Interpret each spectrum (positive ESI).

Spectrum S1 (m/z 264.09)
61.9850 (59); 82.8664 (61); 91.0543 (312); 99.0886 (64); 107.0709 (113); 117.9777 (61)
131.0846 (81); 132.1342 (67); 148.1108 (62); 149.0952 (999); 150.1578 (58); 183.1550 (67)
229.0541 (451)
Low-mass fragments fit 107.0709 C4H11O3+, 91.0543 C7H7+. Commonly read as 91.0543 (benzyl or tropylium), though other structures fit. tR 240 s.

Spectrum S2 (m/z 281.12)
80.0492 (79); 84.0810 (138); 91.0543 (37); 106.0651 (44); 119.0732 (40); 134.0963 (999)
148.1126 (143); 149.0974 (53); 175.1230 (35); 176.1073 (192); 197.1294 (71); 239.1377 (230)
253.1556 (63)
Low-mass fragments fit 80.0492 C5H6N+. tR 244 s.

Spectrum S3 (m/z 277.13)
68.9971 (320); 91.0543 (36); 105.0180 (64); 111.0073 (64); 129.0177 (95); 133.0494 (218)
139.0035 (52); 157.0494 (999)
Not annotated. tR 247 s.

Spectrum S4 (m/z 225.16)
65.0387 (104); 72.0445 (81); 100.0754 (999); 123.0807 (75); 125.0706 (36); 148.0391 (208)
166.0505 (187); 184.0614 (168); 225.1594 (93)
Low-mass fragments fit 123.0807 C8H11O+, 100.0754 C5H10NO+, 72.0445 C3H6NO+, 65.0387 C5H5+. tR 253 s.

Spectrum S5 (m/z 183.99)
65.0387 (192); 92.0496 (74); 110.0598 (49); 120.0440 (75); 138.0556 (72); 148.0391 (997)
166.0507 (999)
Unknown. tR 261 s.

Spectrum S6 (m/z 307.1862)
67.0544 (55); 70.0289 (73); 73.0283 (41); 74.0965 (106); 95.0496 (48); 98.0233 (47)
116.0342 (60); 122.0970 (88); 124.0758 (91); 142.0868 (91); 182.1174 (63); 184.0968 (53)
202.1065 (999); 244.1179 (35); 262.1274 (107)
Low-mass fragments fit 142.0868 C7H12NO2+, 122.0970 C8H12N+, 116.0342 C4H6NO3+, 74.0965 C4H12N+, 70.0289 C3H4NO+, 67.0544 C5H7+. tR 265 s.

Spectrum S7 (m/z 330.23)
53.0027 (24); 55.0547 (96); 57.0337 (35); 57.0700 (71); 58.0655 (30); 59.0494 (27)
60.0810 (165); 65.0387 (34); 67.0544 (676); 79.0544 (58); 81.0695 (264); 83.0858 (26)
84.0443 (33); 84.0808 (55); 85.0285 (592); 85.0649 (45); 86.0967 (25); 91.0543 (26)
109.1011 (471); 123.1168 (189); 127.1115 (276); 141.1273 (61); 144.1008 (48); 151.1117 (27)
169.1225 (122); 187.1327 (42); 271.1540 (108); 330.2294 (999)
Low-mass fragments fit 141.1273 C9H17O+, 127.1115 C8H15O+, 123.1168 C9H15+, 109.1011 C8H13+, 85.0649 C5H9O+, 85.0285 C4H5O2+, 84.0808 C5H10N+, 81.0695 C6H9+, 79.0544 C6H7+, 67.0544 C5H7+, 60.0810 C3H10N+, 57.0700 C4H9+, 57.0337 C3H5O+, 55.0547 C4H7+. Commonly read as 85.0285 (the acylcarnitine marker), though other structures fit. tR 270 s.

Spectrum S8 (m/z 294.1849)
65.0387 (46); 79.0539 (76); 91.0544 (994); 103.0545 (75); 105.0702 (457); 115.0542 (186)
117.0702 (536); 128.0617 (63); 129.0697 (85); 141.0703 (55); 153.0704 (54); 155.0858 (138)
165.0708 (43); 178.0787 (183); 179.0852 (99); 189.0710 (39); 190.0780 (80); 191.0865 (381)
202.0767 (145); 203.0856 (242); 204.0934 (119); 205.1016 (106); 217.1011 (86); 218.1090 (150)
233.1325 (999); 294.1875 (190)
Low-mass fragments fit 155.0858 C12H11+, 153.0704 C12H9+, 141.0703 C11H9+, 129.0697 C10H9+, 117.0702 C9H9+, 115.0542 C9H7+, 105.0702 C8H9+, 103.0545 C8H7+, 91.0544 C7H7+, 79.0539 C6H7+. Commonly read as 91.0544 (benzyl or tropylium), though other structures fit. tR 275 s.

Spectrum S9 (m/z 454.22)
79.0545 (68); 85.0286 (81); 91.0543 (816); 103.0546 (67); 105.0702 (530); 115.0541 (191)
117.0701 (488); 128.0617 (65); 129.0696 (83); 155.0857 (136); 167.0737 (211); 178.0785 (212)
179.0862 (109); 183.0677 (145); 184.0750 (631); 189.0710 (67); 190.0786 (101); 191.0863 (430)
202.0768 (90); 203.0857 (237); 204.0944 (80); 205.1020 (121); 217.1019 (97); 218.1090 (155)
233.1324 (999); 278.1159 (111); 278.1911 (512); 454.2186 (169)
Low-mass fragments fit 155.0857 C12H11+, 129.0696 C10H9+, 117.0701 C9H9+, 115.0541 C9H7+, 105.0702 C8H9+, 103.0546 C8H7+, 91.0543 C7H7+, 85.0286 C4H5O2+, 79.0545 C6H7+. Commonly read as 91.0543 (benzyl or tropylium), though other structures fit. tR 280 s.

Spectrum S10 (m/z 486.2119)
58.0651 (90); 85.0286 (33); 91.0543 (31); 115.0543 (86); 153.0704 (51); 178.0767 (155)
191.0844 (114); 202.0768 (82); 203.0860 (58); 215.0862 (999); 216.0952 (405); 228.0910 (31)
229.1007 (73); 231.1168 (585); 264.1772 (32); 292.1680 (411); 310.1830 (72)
Low-mass fragments fit 153.0704 C12H9+, 115.0543 C9H7+, 58.0651 C3H8N+. tR 283 s.

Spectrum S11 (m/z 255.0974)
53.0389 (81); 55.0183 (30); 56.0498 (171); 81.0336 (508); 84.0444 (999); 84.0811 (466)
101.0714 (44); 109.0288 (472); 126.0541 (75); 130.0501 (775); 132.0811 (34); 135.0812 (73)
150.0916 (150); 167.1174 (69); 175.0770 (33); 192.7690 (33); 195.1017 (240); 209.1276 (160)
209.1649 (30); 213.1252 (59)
Low-mass fragments fit 150.0916 C9H12NO+, 130.0501 C5H8NO3+, 109.0288 C6H5O2+, 84.0811 C5H10N+, 84.0444 C4H6NO+, 81.0336 C5H5O+, 56.0498 C3H6N+, 53.0389 C4H5+. Commonly read as 84.0811 (lysine or pipecolate immonium), 84.0444 (glutamate or glutamine fragment), though other structures fit. tR 285 s.

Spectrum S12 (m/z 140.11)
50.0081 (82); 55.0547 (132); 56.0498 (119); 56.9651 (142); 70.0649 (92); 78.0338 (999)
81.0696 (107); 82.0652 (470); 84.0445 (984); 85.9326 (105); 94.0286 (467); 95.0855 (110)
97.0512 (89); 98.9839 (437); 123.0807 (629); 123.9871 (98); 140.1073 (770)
No annotation. tR 308 s.

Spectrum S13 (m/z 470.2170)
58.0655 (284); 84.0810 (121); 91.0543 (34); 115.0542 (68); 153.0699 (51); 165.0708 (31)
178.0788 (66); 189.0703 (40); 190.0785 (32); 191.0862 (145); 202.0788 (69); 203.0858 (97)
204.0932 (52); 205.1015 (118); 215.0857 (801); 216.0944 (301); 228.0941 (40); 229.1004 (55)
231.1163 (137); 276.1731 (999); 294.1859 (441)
Low-mass fragments fit 115.0542 C9H7+, 84.0810 C5H10N+, 58.0655 C3H8N+. tR 315 s.

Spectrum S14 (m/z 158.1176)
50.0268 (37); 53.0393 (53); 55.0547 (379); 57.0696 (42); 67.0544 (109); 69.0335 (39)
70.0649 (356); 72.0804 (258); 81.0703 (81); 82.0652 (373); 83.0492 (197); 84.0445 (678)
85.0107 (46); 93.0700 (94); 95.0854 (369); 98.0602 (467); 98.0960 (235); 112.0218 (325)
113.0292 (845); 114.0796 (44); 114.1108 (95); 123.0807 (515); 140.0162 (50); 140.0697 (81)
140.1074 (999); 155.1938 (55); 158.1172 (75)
Low-mass fragments fit 140.1074 C8H14NO+, 98.0960 C6H12N+, 98.0602 C5H8NO+, 95.0854 C7H11+, 84.0445 C4H6NO+, 83.0492 C5H7O+, 82.0652 C5H8N+, 81.0703 C6H9+, 72.0804 C4H10N+, 70.0649 C4H8N+, 67.0544 C5H7+, 55.0547 C4H7+. Commonly read as 84.0445 (glutamate or glutamine fragment), 70.0649 (proline immonium), though other structures fit. tR 352 s.

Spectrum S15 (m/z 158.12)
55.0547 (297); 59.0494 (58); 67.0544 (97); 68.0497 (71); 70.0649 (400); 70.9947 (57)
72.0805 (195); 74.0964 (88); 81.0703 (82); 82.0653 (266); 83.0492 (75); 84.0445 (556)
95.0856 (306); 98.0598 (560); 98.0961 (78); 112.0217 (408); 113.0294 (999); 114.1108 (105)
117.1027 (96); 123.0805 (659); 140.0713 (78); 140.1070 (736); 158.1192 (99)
Low-mass fragments fit 81.0703 C6H9+, 55.0547 C4H7+. tR 368 s.

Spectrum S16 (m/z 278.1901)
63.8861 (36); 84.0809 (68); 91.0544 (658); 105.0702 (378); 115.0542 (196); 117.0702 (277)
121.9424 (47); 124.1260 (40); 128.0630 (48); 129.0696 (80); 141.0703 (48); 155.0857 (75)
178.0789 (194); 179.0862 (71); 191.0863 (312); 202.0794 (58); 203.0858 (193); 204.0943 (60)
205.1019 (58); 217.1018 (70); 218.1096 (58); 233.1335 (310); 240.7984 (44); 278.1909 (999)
Low-mass fragments fit 155.0857 C12H11+, 141.0703 C11H9+, 129.0696 C10H9+, 117.0702 C9H9+, 115.0542 C9H7+, 105.0702 C8H9+, 91.0544 C7H7+, 84.0809 C5H10N+. Commonly read as 91.0544 (benzyl or tropylium), though other structures fit. tR 383 s.

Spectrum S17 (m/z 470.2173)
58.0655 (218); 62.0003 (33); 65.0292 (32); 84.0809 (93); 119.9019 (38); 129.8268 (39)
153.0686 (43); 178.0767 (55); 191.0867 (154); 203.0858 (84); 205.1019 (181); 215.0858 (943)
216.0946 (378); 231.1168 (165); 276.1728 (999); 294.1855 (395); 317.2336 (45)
Low-mass fragments fit 84.0809 C5H10N+, 58.0655 C3H8N+. tR 384 s.

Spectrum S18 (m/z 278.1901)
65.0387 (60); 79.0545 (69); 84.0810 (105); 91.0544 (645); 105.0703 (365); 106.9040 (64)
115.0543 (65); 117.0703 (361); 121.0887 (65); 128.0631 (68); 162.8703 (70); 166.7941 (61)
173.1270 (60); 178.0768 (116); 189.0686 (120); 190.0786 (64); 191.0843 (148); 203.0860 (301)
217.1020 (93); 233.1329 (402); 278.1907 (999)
Low-mass fragments fit 117.0703 C9H9+, 115.0543 C9H7+, 105.0703 C8H9+, 91.0544 C7H7+, 84.0810 C5H10N+, 79.0545 C6H7+, 65.0387 C5H5+. Commonly read as 91.0544 (benzyl or tropylium), 84.0810 (lysine or pipecolate immonium), though other structures fit. tR 417 s.

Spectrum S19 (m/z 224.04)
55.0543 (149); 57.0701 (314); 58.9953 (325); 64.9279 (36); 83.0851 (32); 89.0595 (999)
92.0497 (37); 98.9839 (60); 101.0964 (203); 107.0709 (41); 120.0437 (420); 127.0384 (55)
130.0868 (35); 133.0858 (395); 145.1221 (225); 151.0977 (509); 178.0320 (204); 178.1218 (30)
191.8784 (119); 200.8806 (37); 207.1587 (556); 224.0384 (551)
Unknown. tR 418 s.

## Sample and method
Organism: Homo sapiens
Instrument: Q Exactive
Preparation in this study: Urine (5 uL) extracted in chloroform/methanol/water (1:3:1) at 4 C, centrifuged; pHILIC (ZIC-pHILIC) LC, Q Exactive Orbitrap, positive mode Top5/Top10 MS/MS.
Material: urine
Extract: chloroform/methanol/water (1:3:1)
Smoking: NonSmoker
Method: pHILIC, Q Exactive, positive mode MS/MS
Clinical group: resistant hypertension patients
Project: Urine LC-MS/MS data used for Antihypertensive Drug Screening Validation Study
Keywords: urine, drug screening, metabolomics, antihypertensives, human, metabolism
